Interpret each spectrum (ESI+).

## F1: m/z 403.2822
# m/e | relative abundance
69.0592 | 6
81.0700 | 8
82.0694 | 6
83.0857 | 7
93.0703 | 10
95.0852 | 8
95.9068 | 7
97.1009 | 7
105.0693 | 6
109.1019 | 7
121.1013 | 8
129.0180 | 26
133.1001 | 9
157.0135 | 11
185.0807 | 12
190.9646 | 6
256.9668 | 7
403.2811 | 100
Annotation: Small ions: 157.0135 C6H5O5+, 95.0852 C7H11+, 93.0703 C7H9+. It comes off at 7.3 min.

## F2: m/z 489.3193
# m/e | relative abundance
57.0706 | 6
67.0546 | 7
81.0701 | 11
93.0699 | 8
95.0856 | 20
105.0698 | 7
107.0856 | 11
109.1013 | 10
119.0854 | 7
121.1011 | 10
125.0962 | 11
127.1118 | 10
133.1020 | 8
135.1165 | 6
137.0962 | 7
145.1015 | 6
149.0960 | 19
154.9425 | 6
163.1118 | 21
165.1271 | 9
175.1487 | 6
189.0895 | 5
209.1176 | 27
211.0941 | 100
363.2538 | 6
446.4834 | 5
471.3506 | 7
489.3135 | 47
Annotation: Small ions: 163.1118 C11H15O+, 149.0960 C10H13O+, 95.0856 C7H11+. It comes off at 7.4 min.

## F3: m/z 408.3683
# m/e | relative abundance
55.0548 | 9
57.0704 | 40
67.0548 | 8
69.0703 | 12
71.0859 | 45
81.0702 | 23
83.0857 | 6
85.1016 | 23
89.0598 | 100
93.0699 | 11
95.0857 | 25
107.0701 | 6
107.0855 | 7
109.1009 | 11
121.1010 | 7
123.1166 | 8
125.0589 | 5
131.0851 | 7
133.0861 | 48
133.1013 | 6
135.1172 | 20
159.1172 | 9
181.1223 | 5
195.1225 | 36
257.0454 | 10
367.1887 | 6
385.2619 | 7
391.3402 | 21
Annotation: Assigned ions: 71.0859 C5H11+, 57.0704 C4H9+. [M+NH4]+ of C22H46O5; a weak lead is 2-[2-[2-(2-tetradecoxyethoxy)ethoxy]ethoxy]ethanol, CCCCCCCCCCCCCCOCCOCCOCCOCCO or something close to it. Estimated probability 0.50. It comes off at 7.5 min.
Ranked candidates for C22H46O5 [M+NH4]+: 2-[2-[2-(2-tetradecoxyethoxy)ethoxy]ethoxy]ethanol, CCCCCCCCCCCCCCOCCOCCOCCOCCO: 50%; not listed: 50%

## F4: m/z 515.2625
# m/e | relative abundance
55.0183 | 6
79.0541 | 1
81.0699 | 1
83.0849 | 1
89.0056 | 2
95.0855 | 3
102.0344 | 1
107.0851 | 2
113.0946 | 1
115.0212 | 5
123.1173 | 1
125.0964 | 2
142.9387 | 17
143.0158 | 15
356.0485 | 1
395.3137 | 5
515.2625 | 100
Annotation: Small ions: 107.0851 C8H11+, 95.0855 C7H11+, 55.0183 C3H3O+. It comes off at 7.5 min.

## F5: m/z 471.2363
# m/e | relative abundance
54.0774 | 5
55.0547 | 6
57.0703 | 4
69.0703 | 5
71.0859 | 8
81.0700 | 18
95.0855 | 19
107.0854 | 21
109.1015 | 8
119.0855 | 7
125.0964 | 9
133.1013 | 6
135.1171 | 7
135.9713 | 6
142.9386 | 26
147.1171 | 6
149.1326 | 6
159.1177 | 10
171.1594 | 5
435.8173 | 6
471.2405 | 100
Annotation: Small ions: 107.0854 C8H11+, 95.0855 C7H11+, 81.0700 C6H9+. It comes off at 7.5 min.

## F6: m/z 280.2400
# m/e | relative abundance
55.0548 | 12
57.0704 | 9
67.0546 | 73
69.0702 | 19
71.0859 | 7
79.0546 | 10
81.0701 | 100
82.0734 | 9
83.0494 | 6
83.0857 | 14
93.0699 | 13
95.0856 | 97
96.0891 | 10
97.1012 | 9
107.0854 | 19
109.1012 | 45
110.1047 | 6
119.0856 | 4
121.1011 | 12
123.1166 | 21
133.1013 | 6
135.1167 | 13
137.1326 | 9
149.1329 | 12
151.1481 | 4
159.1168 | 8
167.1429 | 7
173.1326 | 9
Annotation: Small ions: 95.0856 C7H11+, 81.0701 C6H9+, 67.0546 C5H7+. It comes off at 7.6 min.

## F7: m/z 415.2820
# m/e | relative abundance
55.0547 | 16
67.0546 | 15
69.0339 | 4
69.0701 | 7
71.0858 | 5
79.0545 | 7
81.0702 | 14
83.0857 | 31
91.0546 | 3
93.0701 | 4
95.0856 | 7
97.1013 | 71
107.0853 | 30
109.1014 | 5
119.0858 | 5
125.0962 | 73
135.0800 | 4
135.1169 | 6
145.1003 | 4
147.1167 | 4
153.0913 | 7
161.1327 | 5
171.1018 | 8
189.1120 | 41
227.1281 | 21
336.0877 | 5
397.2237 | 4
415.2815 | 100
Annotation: Ion C21H44KO5+, likely [M+K]+ of C21H44O5; structure open. Likely class: Organooxygen compounds. This ion alone may not settle the call. Estimated probability 0.79. It comes off at 7.6 min.

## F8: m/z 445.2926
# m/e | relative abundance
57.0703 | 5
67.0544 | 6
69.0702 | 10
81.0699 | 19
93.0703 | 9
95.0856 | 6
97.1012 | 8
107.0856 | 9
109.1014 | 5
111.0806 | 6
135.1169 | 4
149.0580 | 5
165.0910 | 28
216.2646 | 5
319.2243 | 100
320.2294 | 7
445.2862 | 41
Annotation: Peaks explained: 319.2243 C18H32NaO3+, 165.0910 C10H13O2+, 81.0699 C6H9+. Best ion formula, uncertain: C25H42NaO5+. Estimated probability 0.66. It comes off at 7.6 min.

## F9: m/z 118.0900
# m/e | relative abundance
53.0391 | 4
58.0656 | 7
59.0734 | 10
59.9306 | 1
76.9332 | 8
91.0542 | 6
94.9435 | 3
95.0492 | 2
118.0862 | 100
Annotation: Not annotated. It comes off at 7.8 min.

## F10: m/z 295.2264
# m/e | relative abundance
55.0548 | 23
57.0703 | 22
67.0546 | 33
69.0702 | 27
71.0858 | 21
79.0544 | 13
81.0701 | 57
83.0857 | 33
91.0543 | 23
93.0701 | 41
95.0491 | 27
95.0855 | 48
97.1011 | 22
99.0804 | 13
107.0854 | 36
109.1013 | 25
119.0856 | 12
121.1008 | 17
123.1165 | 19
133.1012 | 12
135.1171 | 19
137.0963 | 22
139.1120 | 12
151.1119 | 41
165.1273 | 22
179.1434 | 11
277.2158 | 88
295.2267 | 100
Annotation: Precursor loses H2O to 277.2158. Assigned ions: 277.2158 C18H29O2+, 151.1119 C10H15O+, 107.0854 C8H11+, 95.0855 C7H11+, 93.0701 C7H9+, 81.0701 C6H9+. Ion C18H31O3+, likely [M+H]+ of C18H30O3; structure open. Estimated probability 0.81. It comes off at 7.8 min.

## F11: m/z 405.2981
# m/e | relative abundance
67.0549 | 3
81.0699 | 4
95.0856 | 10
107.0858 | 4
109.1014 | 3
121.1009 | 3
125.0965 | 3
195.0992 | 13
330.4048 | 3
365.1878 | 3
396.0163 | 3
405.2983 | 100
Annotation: Small ions: 107.0858 C8H11+, 95.0856 C7H11+, 81.0699 C6H9+. It comes off at 7.9 min.

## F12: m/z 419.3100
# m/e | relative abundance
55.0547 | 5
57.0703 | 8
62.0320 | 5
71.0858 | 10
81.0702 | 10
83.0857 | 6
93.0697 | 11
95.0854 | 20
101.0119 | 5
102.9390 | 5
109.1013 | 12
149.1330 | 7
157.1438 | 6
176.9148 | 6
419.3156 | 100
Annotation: Small ions: 109.1013 C8H13+, 95.0854 C7H11+, 93.0697 C7H9+. Candidate ion formulas, none certain: C21H43N2O6+, score 0.32. It comes off at 7.9 min.

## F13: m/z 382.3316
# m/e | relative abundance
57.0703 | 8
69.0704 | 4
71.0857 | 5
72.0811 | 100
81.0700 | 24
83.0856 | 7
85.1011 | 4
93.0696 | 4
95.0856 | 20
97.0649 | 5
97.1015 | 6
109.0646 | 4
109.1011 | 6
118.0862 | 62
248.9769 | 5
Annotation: Peaks explained: 118.0862 C5H12NO2+, 72.0811 C4H10N+. A weak lead: FA 18:1 amide of valine, C23H43NO3, [M+H]+. Estimated probability 0.59. It comes off at 8.1 min.

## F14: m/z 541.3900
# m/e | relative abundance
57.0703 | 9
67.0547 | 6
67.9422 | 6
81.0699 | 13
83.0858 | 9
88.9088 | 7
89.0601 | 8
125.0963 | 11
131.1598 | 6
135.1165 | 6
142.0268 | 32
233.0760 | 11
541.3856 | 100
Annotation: Small ions: 125.0963 C8H13O+, 83.0858 C6H11+, 81.0699 C6H9+. It comes off at 8.2 min.

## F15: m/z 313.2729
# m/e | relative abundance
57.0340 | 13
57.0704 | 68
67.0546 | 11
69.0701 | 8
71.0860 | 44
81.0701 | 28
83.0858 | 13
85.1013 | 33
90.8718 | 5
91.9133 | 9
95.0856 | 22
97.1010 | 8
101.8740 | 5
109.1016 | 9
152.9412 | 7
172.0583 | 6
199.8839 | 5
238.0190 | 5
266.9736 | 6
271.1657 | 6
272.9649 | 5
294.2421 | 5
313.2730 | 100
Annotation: Main product ions: 95.0856 C7H11+, 85.1013 C6H13+, 81.0701 C6H9+, 71.0860 C5H11+, 57.0704 C4H9+, 57.0340 C3H5O+. Likely the lipid MG 16:0 (C19H38O4, [M+H-H2O]+). Estimated probability 0.81. It comes off at 8.3 min.

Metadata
Species: Homo sapiens
Instrument: Q Exactive
Preparation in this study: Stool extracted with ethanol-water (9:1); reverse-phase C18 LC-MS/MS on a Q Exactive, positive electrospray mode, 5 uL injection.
Extract: ethanol-water (9:1)
Time: visit 2
Method: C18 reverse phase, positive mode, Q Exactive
Material: stool
Treatment: baseline (normal sleep)
Dataset: ONR Primary - Stool
Tags: metabolomics, GNPS, Humans, Sleep
